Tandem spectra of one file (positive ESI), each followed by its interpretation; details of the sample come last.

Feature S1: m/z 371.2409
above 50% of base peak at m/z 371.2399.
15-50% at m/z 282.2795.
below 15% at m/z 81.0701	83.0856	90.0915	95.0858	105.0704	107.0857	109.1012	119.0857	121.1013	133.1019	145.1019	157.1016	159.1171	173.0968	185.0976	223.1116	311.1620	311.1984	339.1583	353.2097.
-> Ion formula probably C18H36NaO6+. Another ion of the same compound would help confirm this. Confidence 0.86. Observed at 617 s.
Peaks:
  81.0701 C6H9+
  83.0856 C6H11+
  95.0858 C7H11+
  105.0704 C8H9+
  107.0857 C8H11+
  109.1012 C8H13+
  119.0857 C9H11+
  121.1013 C9H13+
  133.1019 C10H13+
  145.1019 C11H13+
  157.1016 C12H13+
  159.1171 C12H15+
  173.0968 C12H13O+
  371.2399 precursor

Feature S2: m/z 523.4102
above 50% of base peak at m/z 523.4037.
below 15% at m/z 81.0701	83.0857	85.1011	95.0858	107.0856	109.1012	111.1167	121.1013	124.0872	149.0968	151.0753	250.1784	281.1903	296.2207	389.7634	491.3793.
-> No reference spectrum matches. No confident formula. Small ions: 149.0968 C10H13O+, 124.0872 C6H10N3+, 121.1013 C9H13+, 111.1167 C8H15+, 109.1012 C8H13+, 107.0856 C8H11+, 95.0858 C7H11+, 85.1011 C6H13+, 83.0857 C6H11+, 81.0701 C6H9+. Observed at 627 s.

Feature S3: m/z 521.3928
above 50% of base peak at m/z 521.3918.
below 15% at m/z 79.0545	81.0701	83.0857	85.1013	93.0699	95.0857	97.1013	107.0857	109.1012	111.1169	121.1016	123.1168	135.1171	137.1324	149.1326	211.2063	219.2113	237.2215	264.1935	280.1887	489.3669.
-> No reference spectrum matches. No confident formula. Neutral losses: CH4O to 489.3669. Small ions: 149.1326 C11H17+, 137.1324 C10H17+, 135.1171 C10H15+, 123.1168 C9H15+, 121.1016 C9H13+, 111.1169 C8H15+, 109.1012 C8H13+, 107.0857 C8H11+, 97.1013 C7H13+, 95.0857 C7H11+, 93.0699 C7H9+, 85.1013 C6H13+, 83.0857 C6H11+, 81.0701 C6H9+, 79.0545 C6H7+. Observed at 629 s.

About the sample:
Source given for the study: environmental samples
MS platform: Q Exactive
Study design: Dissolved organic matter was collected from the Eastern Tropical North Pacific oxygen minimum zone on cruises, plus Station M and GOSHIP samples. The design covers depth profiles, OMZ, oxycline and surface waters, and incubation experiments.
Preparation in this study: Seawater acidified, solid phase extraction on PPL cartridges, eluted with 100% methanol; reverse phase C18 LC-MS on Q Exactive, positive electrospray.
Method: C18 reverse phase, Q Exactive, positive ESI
Extract: solid phase extraction (PPL), methanol
Material: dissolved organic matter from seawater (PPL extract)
Study: Lab ETNP 2017 and 2018
Tags: DOM, marine metabolomes
MassIVE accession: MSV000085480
